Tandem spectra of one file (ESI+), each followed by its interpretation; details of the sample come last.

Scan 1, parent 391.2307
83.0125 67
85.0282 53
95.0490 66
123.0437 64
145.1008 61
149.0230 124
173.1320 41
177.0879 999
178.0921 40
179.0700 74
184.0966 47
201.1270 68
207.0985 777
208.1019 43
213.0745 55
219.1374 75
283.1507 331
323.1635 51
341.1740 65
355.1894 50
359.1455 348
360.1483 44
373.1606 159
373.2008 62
Fragments: 207.0985 C8H11N6O+, 177.0879 C7H9N6+. [M+H]+ of C15H30N6O6; probably Hexa(methoxymethyl)melamine, COCN(COC)c1nc(N(COC)COC)nc(N(COC)COC)n1 or a near isomer. Class: Organonitrogen compounds. (p = 0.76). Retention time: 262 s.
Candidates for C15H30N6O6 [M+H]+, with the chance of each: 0.42 Hexa(methoxymethyl)melamine, COCN(COC)c1nc(N(COC)COC)nc(N(COC)COC)n1 | 0.58 none of these

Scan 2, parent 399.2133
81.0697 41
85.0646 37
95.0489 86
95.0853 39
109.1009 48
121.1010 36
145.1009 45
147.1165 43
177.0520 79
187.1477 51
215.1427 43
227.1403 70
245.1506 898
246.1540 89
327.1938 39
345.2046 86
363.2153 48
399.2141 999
Fragments: 345.2046 C21H29O4+, 245.1506 C14H22NaO2+, 95.0489 C6H7O+. Likely formula C22H32O5 ([M+Na]+, ion C22H32NaO5+). (p = 0.88). Retention time: 263 s.

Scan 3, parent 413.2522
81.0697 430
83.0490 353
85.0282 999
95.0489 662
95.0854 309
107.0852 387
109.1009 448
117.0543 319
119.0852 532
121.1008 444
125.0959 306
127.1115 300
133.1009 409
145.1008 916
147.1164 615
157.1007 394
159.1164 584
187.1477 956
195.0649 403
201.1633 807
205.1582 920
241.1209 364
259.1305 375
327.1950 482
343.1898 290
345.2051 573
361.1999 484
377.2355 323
Main product ions: 205.1582 C14H21O+, 187.1477 C14H19+, 145.1008 C11H13+, 85.0282 C4H5O2+. Likely formula C22H36O7 ([M+H]+, ion C22H37O7+). (p = 0.84). Retention time: 261 s.

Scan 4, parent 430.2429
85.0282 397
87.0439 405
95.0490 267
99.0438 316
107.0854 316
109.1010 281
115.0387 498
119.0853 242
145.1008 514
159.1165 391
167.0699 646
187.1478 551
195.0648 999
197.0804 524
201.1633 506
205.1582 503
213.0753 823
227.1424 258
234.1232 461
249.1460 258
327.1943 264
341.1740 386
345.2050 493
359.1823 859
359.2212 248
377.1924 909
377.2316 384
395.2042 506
Assigned ions: 213.0753 C10H13O5+, 195.0648 C10H11O4+, 167.0699 C9H11O3+. Tentative composition C21H36NO8+. (p = 0.63). Retention time: 264 s.

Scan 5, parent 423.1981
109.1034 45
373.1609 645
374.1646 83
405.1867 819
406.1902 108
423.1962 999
Mass differences fit H2O to 405.1867. Likely formula C20H32O8 ([M+Na]+, ion C20H32NaO8+). This scan alone may not settle the call. (p = 0.87). Retention time: 261 s.

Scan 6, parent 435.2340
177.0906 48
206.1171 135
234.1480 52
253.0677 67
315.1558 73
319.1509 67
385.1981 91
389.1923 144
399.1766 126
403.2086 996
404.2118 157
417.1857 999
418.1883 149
Mass differences fit CH4O to 403.2086, C2H6O to 389.1923. Retention time: 260 s.

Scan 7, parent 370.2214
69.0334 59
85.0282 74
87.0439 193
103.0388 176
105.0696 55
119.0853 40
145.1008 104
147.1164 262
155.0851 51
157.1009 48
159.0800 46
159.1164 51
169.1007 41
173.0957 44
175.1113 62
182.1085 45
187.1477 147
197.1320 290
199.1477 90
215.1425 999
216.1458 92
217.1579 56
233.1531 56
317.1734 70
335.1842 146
Mass differences fit H2O + NH3 to 335.1842. Assigned ions: 335.1842 C19H27O5+, 197.1320 C15H17+, 187.1477 C14H19+, 147.1164 C11H15+, 103.0388 C4H7O3+, 87.0439 C4H7O2+. Tentative composition C19H32NO6+. (p = 0.56). Retention time: 262 s.

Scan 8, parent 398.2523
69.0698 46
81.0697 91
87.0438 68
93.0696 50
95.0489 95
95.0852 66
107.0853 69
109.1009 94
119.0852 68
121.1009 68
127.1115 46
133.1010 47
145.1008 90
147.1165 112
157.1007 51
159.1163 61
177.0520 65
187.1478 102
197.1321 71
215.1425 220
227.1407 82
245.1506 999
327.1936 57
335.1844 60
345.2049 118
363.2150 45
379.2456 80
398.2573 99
Assigned ions: 345.2049 C21H29O4+, 215.1425 C15H19O+. Likely formula C21H32O6 ([M+NH4]+, ion C21H36NO6+). Much of the strong signal is not assigned to this ion. Retention time: 262 s.

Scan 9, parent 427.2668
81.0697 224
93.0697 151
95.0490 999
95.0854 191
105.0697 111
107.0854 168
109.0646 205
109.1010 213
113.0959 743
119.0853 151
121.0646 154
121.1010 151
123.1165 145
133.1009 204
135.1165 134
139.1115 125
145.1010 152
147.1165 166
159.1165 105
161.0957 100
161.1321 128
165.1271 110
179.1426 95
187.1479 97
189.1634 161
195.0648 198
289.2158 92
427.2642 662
Fragments with one fitting formula: 113.0959 C7H13O+, 95.0490 C6H7O+, 81.0697 C6H9+. Tentative formulas, best first: C23H39O7+ (score 0.36, explains 100%). Retention time: 266 s.

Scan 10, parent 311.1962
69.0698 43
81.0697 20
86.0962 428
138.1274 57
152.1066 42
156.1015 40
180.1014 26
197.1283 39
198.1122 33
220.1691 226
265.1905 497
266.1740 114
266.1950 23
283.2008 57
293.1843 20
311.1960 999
Mass differences fit CO to 283.2008, CH3NO to 266.1740, CH2O2 to 265.1905. Tentative composition C16H27N2O4+. This scan alone may not settle the call. (p = 0.87). Retention time: 264 s.

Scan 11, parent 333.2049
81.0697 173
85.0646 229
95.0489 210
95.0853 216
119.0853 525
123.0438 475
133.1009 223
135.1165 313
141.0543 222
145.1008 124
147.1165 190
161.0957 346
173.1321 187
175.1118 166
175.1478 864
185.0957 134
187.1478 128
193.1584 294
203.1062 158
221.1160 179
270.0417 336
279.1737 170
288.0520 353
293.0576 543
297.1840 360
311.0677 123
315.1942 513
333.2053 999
Mass differences fit H2O to 315.1942, 2 H2O to 297.1840, 3 H2O to 279.1737, C6H10O4 to 187.1478. Peaks explained: 315.1942 C20H27O3+, 175.1478 C13H19+, 123.0438 C7H7O2+, 119.0853 C9H11+. Likely formula C20H28O4 ([M+H]+, ion C20H29O4+). (p = 0.75). Retention time: 260 s.

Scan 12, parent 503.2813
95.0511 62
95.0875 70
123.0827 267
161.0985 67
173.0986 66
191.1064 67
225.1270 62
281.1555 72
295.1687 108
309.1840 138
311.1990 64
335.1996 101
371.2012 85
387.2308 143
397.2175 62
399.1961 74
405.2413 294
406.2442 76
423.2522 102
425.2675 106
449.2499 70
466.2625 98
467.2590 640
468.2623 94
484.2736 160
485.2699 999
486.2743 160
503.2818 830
Mass differences fit H2O to 485.2699. Tentative formulas, best first: C29H43O5S+ (score 0.29, explains 62%). Retention time: 263 s.

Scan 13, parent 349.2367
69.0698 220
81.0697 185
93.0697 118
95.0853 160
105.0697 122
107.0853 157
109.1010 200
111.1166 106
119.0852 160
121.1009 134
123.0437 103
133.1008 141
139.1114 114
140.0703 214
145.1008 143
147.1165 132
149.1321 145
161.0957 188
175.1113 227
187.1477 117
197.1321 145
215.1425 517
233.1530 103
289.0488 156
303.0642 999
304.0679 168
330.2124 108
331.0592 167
Fragment formulas: 215.1425 C15H19O+, 175.1113 C12H15O+, 69.0698 C5H9+. Composition C21H33O4+; not identified further. (p = 1.00). Retention time: 265 s.
Candidates, with the chance of each: 0.35 Alfadolone, CC12CC(=O)C3C(CCC4CC(O)CCC43C)C1CCC2C(=O)CO as [M+H]+ | 0.12 CC(=O)C1(O)CCC2C3CCC4CC(O)CCC4(C)C3C(=O)CC21C as [M+H]+ | 0.09 ACTG-toxin A, CC(C)=CCCC(C)C1=CCC(C)(O)C1CC1=C(O)C(O)CCC1=O as [M+H]+ | 0.05 Cortolone, CC12CCC(O)CC1CCC1C2C(=O)CC2(C)C1CCC2(O)C(O)CO as [M+H-H2O]+ | 0.39 none of these

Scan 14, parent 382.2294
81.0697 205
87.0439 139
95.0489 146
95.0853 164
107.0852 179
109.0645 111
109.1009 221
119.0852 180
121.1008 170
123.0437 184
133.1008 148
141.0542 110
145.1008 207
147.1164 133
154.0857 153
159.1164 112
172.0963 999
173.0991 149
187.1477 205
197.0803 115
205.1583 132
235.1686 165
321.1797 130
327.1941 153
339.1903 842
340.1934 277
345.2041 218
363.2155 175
Composition C21H33O6+; not identified further. The selected precursor is its M+1 isotope peak. (p = 0.93). Retention time: 263 s.

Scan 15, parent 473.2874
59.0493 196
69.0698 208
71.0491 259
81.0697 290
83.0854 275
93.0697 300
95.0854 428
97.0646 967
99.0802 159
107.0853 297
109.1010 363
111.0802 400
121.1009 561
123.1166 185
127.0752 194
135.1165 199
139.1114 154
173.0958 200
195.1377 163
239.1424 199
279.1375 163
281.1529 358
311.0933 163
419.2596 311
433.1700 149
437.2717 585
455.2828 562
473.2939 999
Fragments with one fitting formula: 111.0802 C7H11O+, 97.0646 C6H9O+, 95.0854 C7H11+. Retention time: 259 s.

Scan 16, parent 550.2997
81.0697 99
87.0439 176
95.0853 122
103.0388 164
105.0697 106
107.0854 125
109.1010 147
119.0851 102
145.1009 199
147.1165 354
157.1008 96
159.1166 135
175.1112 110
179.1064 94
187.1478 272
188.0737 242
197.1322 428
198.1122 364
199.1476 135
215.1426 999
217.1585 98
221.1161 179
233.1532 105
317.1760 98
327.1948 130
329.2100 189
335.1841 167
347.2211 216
Mass differences fit C8H13NO5 to 347.2211. Tentative composition C29H44NO9+. This scan alone may not settle the call. (p = 0.68). Retention time: 263 s.

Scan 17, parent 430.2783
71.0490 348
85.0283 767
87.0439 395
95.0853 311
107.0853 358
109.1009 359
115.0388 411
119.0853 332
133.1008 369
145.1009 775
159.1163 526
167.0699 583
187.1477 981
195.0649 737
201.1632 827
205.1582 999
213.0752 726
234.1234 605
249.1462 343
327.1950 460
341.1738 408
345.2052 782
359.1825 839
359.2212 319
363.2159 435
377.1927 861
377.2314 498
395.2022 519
Tentative composition C22H40NO7+. This scan alone may not settle the call. (p = 0.76). Retention time: 260 s.

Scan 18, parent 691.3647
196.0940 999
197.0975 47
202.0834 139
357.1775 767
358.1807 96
Main product ions: 357.1775 C18H26N2NaO4+, 202.0834 C10H13NNaO2+, 196.0940 C8H15NNaO3+. Tentative composition C36H52N4NaO8+. Class: Carboxylic acids and derivatives. (p = 0.67). Retention time: 265 s.

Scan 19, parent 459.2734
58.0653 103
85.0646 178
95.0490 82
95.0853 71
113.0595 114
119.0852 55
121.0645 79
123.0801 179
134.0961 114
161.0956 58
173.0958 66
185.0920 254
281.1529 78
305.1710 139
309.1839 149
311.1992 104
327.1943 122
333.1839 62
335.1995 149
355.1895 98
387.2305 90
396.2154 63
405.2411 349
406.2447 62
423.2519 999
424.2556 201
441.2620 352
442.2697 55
Mass differences fit H2O to 441.2620, 2 H2O to 423.2519, 3 H2O to 405.2411. Fragments with one fitting formula: 134.0961 C9H12N+, 123.0801 C8H11O+, 85.0646 C5H9O+. Retention time: 262 s.

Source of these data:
Source: Alternaria
Mass spectrometer: Q Exactive
Study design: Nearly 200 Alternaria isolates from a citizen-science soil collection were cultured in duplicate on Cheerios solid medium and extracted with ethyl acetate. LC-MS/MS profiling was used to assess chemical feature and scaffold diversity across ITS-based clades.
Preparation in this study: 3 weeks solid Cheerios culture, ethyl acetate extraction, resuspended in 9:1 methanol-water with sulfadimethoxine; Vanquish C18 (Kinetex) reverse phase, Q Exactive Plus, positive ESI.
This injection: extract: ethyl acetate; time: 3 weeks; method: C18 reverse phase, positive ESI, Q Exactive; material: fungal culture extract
Title: Chemical and Genetic Fungal Diversity
Tags: LCMS, ALTERNARIA
MassIVE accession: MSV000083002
